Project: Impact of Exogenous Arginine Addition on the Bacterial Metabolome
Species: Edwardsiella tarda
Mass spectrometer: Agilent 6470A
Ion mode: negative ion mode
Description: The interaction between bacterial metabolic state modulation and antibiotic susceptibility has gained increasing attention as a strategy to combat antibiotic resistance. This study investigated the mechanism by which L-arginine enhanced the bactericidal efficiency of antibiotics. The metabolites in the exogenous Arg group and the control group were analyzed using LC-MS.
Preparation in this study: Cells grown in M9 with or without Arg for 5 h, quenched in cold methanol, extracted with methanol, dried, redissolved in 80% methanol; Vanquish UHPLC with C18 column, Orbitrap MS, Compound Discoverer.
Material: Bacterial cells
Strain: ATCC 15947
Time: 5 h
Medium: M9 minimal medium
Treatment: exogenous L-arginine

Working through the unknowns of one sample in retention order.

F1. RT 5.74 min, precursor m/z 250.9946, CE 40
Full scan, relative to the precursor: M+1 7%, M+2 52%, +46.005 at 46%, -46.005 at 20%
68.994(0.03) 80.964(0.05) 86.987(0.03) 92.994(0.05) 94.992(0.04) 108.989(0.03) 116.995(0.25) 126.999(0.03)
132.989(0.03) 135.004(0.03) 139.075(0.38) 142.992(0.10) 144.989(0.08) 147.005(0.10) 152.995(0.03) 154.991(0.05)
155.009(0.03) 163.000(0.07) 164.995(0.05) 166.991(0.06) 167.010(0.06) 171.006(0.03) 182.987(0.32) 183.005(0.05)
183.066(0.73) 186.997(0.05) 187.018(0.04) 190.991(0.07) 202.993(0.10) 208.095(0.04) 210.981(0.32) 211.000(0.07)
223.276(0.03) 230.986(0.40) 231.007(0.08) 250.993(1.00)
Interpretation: Ion formula probably C7H2F7O2-. A better scan would help confirm this.

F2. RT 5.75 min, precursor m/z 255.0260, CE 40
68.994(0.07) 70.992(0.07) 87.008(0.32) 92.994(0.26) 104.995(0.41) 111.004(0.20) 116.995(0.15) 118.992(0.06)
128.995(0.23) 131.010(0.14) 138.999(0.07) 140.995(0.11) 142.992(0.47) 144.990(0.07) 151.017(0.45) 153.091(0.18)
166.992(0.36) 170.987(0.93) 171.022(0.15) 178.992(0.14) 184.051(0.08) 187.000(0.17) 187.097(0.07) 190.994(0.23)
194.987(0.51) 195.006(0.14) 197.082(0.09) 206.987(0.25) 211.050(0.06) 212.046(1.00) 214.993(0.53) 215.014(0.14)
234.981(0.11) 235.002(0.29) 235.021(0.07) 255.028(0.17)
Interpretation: Not annotated. The spectrum may be mixed.

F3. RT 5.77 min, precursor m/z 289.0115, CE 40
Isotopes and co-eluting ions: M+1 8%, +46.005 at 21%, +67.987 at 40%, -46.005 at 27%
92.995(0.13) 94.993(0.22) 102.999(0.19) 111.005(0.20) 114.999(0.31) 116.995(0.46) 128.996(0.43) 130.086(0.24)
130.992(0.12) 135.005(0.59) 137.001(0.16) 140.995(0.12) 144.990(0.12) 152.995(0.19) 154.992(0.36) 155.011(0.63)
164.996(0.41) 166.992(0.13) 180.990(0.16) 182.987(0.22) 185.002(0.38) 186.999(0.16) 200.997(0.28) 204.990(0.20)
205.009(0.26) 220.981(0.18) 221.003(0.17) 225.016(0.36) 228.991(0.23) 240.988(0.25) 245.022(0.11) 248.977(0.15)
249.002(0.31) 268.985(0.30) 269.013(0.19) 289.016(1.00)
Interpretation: Neutral losses: CO2 to 245.022, C2H4O2 to 228.991.

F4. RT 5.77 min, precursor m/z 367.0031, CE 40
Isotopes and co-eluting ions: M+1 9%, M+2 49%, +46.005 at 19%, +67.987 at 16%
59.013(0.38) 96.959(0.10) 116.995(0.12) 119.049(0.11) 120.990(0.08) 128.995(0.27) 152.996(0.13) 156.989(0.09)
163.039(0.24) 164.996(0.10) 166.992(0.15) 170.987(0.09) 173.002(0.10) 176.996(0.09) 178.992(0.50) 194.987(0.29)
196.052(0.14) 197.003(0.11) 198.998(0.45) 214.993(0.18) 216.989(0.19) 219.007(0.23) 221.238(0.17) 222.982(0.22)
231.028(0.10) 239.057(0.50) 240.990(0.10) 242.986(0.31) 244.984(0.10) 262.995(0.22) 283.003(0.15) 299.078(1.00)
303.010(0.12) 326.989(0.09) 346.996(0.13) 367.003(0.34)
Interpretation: Neutral losses: HF to 346.996.

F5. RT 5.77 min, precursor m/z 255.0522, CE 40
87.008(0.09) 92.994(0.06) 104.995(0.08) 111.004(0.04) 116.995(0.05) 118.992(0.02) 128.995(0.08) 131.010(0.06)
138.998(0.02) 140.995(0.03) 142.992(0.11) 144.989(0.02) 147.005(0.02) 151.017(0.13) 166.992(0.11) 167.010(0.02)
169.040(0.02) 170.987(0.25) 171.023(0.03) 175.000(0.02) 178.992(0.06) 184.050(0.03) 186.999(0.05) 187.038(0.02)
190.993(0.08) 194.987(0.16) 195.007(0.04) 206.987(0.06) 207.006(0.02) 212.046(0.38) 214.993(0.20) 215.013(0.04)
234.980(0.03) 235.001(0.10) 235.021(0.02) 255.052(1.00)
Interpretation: Neutral losses: HNCO to 212.046. Peaks explained: 212.046 C11H6N3O2-, 184.050 C10H6N3O-. Likely formula C12H8N4O3 ([M-H]-, ion C12H7N4O3-). The spectrum may be mixed.

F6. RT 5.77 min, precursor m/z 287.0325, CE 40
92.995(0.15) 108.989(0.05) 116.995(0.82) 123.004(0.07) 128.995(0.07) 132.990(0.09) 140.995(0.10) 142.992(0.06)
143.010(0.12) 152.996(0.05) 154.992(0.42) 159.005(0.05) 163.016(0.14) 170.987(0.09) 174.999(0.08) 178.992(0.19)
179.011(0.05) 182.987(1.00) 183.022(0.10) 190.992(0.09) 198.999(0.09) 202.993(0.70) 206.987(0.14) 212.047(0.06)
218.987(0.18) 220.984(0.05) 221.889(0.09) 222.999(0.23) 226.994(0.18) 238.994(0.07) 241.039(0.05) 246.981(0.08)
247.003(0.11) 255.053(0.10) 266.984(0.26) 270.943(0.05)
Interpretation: Neutral losses: C5H8O4 to 154.992. Ranked ion formulas (unconfirmed): C10H11N2O6S- 0.12. The spectrum may be mixed.

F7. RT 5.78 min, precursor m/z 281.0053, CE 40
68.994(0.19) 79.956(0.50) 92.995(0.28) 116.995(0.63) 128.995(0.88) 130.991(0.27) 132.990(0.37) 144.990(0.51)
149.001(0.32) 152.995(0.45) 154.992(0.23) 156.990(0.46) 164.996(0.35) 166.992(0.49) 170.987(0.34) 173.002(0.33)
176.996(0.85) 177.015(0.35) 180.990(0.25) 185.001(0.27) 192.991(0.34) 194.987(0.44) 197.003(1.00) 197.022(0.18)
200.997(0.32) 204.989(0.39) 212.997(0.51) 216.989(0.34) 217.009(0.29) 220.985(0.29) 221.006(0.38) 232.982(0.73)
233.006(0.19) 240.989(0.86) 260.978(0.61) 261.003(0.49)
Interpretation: Neutral losses: CH2O2 + H2O to 216.989. The spectrum may be mixed.

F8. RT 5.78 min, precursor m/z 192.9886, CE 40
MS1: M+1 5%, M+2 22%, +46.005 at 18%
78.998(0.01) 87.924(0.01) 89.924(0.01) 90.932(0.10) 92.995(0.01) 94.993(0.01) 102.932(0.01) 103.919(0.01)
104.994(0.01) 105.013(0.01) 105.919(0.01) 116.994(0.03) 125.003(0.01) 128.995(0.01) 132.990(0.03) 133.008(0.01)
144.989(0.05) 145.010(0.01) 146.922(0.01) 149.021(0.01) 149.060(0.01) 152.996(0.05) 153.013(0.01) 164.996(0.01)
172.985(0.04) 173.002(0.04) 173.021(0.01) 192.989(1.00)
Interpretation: The ion is C5F7-. This ion alone may not settle the call.
